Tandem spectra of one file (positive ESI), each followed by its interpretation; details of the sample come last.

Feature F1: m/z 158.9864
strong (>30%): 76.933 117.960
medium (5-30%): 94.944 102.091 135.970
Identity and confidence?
Likely inorganic or metal-containing ion. Eluted at 529 s.

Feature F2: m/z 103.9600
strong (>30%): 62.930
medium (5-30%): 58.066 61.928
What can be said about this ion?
Likely inorganic or metal-containing ion. Eluted at 530 s.

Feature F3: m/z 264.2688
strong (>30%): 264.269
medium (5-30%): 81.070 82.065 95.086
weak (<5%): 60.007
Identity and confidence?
Likely formula C18H33N ([M+H]+, ion C18H34N+). Eluted at 531 s.
Peak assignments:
  m/z 264.269 C18H34N+ (precursor)
  m/z 95.086 C7H11+
  m/z 82.065 C5H8N+
  m/z 81.070 C6H9+
Chance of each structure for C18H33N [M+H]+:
  octadeca-9,12,15-trien-1-amine, CCC=CCC=CCC=CCCCCCCCCN (0.20)
  2-decyl-1,3,3a,4,7,7a-hexahydroisoindole, CCCCCCCCCCN1CC2CC=CCC2C1 (0.08)
  2-[(3E,5E)-dodeca-3,5-dienyl]-1-ethylpyrrolidine, CCCCCCC=CC=CCCC1CCCN1CC (0.07)
  other (0.65)

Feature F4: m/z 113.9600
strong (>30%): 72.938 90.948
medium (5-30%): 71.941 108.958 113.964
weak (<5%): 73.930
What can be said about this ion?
Likely inorganic or metal-containing ion. Eluted at 532 s.

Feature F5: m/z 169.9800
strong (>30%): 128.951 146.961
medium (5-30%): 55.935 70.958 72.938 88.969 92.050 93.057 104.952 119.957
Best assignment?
Likely inorganic or metal-containing ion. Eluted at 535 s.

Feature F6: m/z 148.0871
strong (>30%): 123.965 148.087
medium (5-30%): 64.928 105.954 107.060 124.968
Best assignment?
Best ion formula, uncertain: C8H10N3+. Much of the strong signal is not assigned to this ion. Eluted at 538 s.

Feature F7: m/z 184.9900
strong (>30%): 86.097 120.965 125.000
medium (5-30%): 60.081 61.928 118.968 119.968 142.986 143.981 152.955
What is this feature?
Likely inorganic or metal-containing ion. Eluted at 539 s.

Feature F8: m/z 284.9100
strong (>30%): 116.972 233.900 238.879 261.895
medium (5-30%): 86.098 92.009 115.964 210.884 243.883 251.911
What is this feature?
Likely inorganic or metal-containing ion. Eluted at 539 s.

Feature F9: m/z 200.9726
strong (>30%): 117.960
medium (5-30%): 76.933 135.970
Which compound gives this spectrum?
Likely inorganic or metal-containing ion. Eluted at 540 s.

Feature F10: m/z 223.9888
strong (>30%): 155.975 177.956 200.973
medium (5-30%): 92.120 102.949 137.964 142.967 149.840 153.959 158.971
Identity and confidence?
Likely inorganic or metal-containing ion. Eluted at 540 s.

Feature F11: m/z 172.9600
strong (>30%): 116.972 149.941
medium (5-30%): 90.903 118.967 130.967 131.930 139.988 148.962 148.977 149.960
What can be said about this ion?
Likely inorganic or metal-containing ion. Eluted at 541 s.

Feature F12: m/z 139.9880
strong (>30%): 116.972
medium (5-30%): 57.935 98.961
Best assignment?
Likely inorganic or metal-containing ion. Eluted at 542 s.

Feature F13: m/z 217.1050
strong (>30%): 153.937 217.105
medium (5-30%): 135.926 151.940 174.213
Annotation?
Likely inorganic or metal-containing ion. Eluted at 547 s.

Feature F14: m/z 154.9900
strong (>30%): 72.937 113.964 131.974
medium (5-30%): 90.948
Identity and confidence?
Likely inorganic or metal-containing ion. Eluted at 548 s.

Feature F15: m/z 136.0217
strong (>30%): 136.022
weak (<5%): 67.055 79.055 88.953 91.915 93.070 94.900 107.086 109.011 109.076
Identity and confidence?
Best ion formula, uncertain: C7H6NS+. Eluted at 549 s.

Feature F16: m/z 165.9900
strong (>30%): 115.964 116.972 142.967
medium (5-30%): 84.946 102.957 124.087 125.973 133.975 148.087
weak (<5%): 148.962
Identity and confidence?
Likely inorganic or metal-containing ion. Eluted at 549 s.

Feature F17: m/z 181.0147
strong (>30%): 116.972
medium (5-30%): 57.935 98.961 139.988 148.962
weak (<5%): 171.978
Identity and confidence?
Likely inorganic or metal-containing ion. Eluted at 551 s.

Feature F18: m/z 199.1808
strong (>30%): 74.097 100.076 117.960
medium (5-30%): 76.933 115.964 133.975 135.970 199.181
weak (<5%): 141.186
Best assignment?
Likely formula C11H22N2O ([M+H]+, ion C11H23N2O+). Likely class: Organic carbonic acids and derivatives. Eluted at 553 s.
Peak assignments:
  m/z 199.181 C11H23N2O+ (precursor)
  m/z 100.076 C5H10NO+
  m/z 74.097 C4H12N+
Chance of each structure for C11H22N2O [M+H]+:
  3-cyclohexyl-1,1-diethylurea, CCN(CC)C(=O)NC1CCCCC1 (0.49)
  other (0.51)

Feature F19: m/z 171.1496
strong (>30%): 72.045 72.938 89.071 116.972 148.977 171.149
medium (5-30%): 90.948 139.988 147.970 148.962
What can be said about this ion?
Ion formula C9H19N2O+; adduct and structure open. This scan alone may not settle the call. Eluted at 555 s.

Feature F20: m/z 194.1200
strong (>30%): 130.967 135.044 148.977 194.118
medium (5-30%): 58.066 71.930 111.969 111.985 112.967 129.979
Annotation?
Likely formula C11H15NO2 ([M+H]+, ion C11H16NO2+). Much of the strong signal is not assigned to this ion. Eluted at 556 s.

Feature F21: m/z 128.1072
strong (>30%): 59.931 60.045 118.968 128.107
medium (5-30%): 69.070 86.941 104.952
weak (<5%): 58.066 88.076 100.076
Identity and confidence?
Best ion formula, uncertain: C7H14NO+. Eluted at 556 s.

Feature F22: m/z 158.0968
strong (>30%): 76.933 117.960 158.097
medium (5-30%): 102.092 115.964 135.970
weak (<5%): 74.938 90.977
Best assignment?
Likely inorganic or metal-containing ion. Eluted at 559 s.

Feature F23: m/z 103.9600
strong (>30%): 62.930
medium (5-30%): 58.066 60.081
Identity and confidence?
Likely inorganic or metal-containing ion. This scan alone may not settle the call. Eluted at 560 s.

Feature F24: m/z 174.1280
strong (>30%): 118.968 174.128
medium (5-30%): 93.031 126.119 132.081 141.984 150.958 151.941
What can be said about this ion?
Ion formula C12H16N+; adduct and structure open. This scan alone may not settle the call. Eluted at 561 s.

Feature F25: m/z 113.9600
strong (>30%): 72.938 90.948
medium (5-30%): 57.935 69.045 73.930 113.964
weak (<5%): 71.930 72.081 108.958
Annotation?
Likely inorganic or metal-containing ion. Eluted at 562 s.

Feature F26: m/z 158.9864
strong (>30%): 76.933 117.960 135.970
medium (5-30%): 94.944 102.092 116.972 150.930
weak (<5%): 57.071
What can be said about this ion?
Likely inorganic or metal-containing ion. Eluted at 564 s.

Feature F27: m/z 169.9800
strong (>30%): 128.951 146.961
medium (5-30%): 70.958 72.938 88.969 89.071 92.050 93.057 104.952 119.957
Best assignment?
Likely inorganic or metal-containing ion. Eluted at 566 s.

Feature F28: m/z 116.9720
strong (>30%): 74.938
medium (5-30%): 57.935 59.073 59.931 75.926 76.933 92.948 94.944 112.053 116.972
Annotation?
Likely inorganic or metal-containing ion. Eluted at 569 s.

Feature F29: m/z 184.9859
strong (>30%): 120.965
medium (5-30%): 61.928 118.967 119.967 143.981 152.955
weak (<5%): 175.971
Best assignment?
Likely inorganic or metal-containing ion. Eluted at 569 s.

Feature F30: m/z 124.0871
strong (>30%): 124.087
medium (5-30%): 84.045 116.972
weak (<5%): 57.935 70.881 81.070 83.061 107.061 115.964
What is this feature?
Best ion formula, uncertain: C6H10N3+. Eluted at 570 s.

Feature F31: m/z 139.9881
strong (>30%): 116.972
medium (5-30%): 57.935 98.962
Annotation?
Likely inorganic or metal-containing ion. Eluted at 572 s.

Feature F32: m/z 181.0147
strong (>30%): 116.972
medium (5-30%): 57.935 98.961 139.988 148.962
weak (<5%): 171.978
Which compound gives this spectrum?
Likely inorganic or metal-containing ion. Eluted at 581 s.

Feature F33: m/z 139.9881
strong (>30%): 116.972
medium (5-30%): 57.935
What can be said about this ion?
Likely inorganic or metal-containing ion. Eluted at 603 s.

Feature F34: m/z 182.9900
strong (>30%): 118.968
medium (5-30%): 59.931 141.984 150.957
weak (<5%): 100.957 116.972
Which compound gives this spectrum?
Likely inorganic or metal-containing ion. Eluted at 611 s.

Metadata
Organism: Mus musculus
Instrument: Q Exactive
Extract: methanol-water (1:1)
Material: adrenal gland
Sex: female
Method: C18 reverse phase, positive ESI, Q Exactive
Title: ABX 3D Mouse Plates 17-21
